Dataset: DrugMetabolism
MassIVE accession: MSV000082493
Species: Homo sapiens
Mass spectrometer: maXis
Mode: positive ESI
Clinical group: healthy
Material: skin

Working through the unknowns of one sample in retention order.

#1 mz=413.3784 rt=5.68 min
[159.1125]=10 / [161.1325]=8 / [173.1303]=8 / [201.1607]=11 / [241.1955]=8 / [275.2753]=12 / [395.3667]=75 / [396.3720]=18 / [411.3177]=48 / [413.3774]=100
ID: The ion is C29H49O+.

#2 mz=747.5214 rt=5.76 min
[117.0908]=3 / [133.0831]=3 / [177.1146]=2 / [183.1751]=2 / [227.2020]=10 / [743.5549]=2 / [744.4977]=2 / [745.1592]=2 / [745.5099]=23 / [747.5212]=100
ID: Tentative composition C38H76NaO12+. Another ion of the same compound would help confirm this.

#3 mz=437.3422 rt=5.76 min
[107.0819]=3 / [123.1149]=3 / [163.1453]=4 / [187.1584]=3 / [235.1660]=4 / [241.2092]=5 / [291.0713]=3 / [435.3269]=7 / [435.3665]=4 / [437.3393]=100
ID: Tentative composition C30H45O2+. A better scan would help confirm this.

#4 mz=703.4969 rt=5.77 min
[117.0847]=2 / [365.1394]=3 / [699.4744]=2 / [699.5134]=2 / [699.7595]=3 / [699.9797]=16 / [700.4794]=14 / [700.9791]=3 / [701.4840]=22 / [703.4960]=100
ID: The ion is C36H72NaO11+. Another ion of the same compound would help confirm this.

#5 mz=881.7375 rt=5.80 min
[441.3734]=100 "C30H49O2+" / [442.3783]=28 / [449.3280]=3 / [793.4928]=3 / [878.5569]=16 / [879.0532]=15 / [879.5535]=7 / [879.6477]=3 / [880.0678]=3
ID: Tentative composition C60H97O4+. Likely class: Prenol lipids. (p = 0.79)

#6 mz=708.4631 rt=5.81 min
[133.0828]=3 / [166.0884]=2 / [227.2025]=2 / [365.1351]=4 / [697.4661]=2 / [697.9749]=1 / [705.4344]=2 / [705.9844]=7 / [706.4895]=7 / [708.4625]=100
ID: No formula scored well. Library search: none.

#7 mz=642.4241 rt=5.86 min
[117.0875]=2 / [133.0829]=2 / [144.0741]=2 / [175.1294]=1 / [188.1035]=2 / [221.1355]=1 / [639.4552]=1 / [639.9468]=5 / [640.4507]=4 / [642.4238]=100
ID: No formula scored well. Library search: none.

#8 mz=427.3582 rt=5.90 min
[121.0988]=10 / [175.1477]=12 "C13H19+" / [203.1776]=10 "C15H23+" / [205.1944]=16 "C15H25+" / [217.1950]=11 "C16H25+" / [287.1985]=11 "C19H27O2+" / [407.3685]=12 / [409.3470]=11 "C29H45O+" / [425.3773]=48 / [427.3557]=100 "C29H47O2+ (precursor)"
ID: Likely formula C29H46O2 ([M+H]+, ion C29H47O2+). (p = 0.74)

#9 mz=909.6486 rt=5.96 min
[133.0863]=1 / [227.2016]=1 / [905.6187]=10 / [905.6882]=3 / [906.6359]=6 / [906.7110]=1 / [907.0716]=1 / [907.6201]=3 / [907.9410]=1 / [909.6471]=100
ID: Tentative composition C46H94NaO15+. Another ion of the same compound would help confirm this.

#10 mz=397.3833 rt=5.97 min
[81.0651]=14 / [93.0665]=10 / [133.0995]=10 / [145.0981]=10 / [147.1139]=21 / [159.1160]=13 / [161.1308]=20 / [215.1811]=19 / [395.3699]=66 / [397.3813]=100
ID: Tentative composition C29H49+.

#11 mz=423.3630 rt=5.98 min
[109.0978]=8 / [121.0968]=8 / [175.1466]=8 "C13H19+" / [205.1953]=11 "C15H25+" / [217.1972]=14 / [219.1747]=25 "C15H23O+" / [327.2692]=63 "C23H35O+" / [328.2719]=13 / [339.2701]=18 "C24H35O+" / [423.3629]=100 "C30H47O+ (precursor)"
ID: Likely formula C30H46O ([M+H]+, ion C30H47O+). (p = 0.84)

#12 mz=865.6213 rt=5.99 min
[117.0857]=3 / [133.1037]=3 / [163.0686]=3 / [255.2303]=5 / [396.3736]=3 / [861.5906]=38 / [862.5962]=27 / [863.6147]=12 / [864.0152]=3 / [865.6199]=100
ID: Tentative composition C44H90NaO14+. Another ion of the same compound would help confirm this.

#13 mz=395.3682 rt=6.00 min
[81.0651]=5 / [133.0990]=6 "C10H13+" / [145.0991]=10 "C11H13+" / [147.1151]=6 "C11H15+" / [159.1148]=10 "C12H15+" / [173.1320]=4 "C13H17+" / [241.1952]=3 "C18H25+" / [255.2110]=3 "C19H27+" / [275.2736]=3 "C20H35+" / [395.3682]=100 "C29H47+ (precursor)"
ID: Tentative composition C29H47+. Likely class: Steroids and steroid derivatives. (p = 0.88).
Chance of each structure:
- Ikshusterol, CCC(CCC(C)C1CCC2C3C(O)C=C4CC(O)CCC4(C)C3CCC12C)C(C)C as [M+H-2H2O]+: 0.19
- Stigmast-4-ene-3,6-diol, CCC(CCC(C)C1CCC2C3CC(O)C4=CC(O)CCC4(C)C3CCC12C)C(C)C as [M+H-2H2O]+: 0.04
- CCC(CCC(C)C1CCC2C3C=CC4=CC=CCC4(C)C3CCC12C)C(C)C as [M+H]+: 0.04
- not listed: 0.73

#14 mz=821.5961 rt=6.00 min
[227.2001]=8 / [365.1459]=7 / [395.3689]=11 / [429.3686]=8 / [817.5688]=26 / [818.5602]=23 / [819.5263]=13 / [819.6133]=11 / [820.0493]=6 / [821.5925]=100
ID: Tentative composition C42H86NaO13+. Another ion of the same compound would help confirm this.

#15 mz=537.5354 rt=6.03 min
[254.2472]=3 / [281.2948]=30 "C18H37N2+" / [282.2790]=100 "C18H36NO+" / [283.2833]=27 / [284.2825]=4 / [299.3049]=47 "C18H39N2O+" / [300.3083]=12 / [534.3897]=6 / [535.3962]=8 / [537.5363]=72 "C34H69N2O2+ (precursor)"
ID: [M+H]+ of C34H68N2O2; a weak lead is N-[2-(hexadecanoylamino)ethyl]hexadecanamide, CCCCCCCCCCCCCCCC(=O)NCCNC(=O)CCCCCCCCCCCCCCC or something close to it. (p = 0.66).
Chance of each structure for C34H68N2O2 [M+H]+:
- N-[2-(hexadecanoylamino)ethyl]hexadecanamide, CCCCCCCCCCCCCCCC(=O)NCCNC(=O)CCCCCCCCCCCCCCC: 0.66
- not listed: 0.34

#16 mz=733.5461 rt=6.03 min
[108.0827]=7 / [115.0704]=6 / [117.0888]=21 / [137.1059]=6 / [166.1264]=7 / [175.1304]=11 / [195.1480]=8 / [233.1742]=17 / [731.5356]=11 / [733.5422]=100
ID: Tentative composition C38H78NaO11+. Another ion of the same compound would help confirm this.

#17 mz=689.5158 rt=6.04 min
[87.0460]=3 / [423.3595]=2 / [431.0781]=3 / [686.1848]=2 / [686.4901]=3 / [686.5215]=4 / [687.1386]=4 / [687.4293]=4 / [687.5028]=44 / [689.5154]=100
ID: Tentative composition C36H74NaO10+. Another ion of the same compound would help confirm this.

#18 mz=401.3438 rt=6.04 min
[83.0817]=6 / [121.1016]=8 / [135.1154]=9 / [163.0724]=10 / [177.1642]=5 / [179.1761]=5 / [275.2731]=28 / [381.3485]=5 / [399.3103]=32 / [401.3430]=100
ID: The ion is C27H45O2+. A better scan would help confirm this.

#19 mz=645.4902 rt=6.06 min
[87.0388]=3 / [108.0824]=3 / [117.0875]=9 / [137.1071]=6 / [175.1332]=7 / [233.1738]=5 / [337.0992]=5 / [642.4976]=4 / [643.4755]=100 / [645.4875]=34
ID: Tentative composition C34H70NaO9+. Another ion of the same compound would help confirm this.

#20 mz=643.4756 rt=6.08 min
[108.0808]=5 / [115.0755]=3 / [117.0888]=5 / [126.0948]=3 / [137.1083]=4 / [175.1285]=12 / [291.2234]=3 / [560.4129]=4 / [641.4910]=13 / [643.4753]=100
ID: Fragments with one fitting formula: 137.1083 C8H13N2+, 108.0808 C7H10N+. No formula scored well. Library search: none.

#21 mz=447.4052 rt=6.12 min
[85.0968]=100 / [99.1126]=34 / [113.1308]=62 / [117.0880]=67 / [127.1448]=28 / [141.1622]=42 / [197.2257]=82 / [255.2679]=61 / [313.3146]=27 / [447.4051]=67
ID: Likely formula C26H54O5 ([M+H]+, ion C26H55O5+).

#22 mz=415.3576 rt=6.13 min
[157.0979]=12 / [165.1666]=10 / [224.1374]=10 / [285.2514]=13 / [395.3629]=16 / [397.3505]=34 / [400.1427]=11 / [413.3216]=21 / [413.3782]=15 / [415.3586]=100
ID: Tentative composition C28H47O2+. A better scan would help confirm this.

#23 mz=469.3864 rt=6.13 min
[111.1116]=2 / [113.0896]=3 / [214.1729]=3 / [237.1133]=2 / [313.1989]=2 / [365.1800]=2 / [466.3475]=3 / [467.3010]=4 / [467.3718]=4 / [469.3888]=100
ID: Tentative composition C26H54NaO5+. Another ion of the same compound would help confirm this.

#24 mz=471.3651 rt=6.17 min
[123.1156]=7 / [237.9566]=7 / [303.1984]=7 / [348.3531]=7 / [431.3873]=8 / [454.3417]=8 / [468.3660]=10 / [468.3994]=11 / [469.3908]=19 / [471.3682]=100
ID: Tentative composition C27H51O6+. A better scan would help confirm this.

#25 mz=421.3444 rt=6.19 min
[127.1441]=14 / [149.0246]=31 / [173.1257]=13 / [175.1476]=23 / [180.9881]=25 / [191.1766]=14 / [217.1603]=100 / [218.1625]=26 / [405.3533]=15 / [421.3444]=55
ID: Tentative composition C30H45O+. A better scan would help confirm this.

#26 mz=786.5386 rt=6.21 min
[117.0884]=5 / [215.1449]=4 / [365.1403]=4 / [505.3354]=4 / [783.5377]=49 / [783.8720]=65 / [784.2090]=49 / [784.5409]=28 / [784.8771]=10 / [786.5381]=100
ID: Tentative composition C46H77NO7P+. Another ion of the same compound would help confirm this. Some main peaks are unassigned, so the spectrum may be mixed.

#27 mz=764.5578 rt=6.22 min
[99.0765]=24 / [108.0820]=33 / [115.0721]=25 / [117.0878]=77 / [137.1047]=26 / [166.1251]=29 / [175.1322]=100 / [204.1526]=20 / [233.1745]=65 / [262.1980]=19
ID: Tentative composition C42H79NNaO9+. Another ion of the same compound would help confirm this.

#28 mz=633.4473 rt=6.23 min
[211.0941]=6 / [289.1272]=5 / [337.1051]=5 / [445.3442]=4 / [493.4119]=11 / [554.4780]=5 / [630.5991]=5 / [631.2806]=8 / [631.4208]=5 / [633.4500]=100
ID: Tentative composition C39H62NaO5+. Another ion of the same compound would help confirm this.

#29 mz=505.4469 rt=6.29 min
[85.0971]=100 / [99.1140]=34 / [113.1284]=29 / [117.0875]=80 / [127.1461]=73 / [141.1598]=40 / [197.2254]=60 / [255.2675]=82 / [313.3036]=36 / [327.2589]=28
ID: Tentative composition C29H61O6+. Some main peaks are unassigned, so the spectrum may be mixed.

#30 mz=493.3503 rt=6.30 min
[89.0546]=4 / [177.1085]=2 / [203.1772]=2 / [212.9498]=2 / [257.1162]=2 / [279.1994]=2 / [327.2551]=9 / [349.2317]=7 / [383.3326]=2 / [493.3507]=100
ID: Tentative composition C27H50NaO6+.
